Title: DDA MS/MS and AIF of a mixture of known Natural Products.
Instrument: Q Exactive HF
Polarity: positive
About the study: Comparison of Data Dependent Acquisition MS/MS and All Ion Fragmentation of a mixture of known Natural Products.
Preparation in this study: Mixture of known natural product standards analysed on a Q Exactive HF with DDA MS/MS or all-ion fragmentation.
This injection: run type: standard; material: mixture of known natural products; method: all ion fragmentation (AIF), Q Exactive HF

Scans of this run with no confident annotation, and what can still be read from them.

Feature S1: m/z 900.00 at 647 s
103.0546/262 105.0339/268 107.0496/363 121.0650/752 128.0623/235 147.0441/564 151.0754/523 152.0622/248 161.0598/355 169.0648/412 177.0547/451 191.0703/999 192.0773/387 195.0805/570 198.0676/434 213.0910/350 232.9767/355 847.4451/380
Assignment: By mass alone: 151.0754 C9H11O2+, 121.0650 C8H9O+, 107.0496 C7H7O+, 103.0546 C8H7+. No formula scored well. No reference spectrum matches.

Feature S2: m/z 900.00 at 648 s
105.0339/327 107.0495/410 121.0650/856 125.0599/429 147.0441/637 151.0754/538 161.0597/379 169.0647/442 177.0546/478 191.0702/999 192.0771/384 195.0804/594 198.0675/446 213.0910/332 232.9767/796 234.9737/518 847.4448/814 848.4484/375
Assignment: By mass alone: 151.0754 C9H11O2+, 125.0599 C7H9O2+, 121.0650 C8H9O+, 107.0495 C7H7O+. No formula scored well. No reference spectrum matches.

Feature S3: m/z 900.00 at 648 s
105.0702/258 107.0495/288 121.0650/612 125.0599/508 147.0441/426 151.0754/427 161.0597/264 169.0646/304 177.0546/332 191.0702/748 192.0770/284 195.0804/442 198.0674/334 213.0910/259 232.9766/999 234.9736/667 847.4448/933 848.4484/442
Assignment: By mass alone: 125.0599 C7H9O2+, 121.0650 C8H9O+, 107.0495 C7H7O+, 105.0702 C8H9+. No formula scored well. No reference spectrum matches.
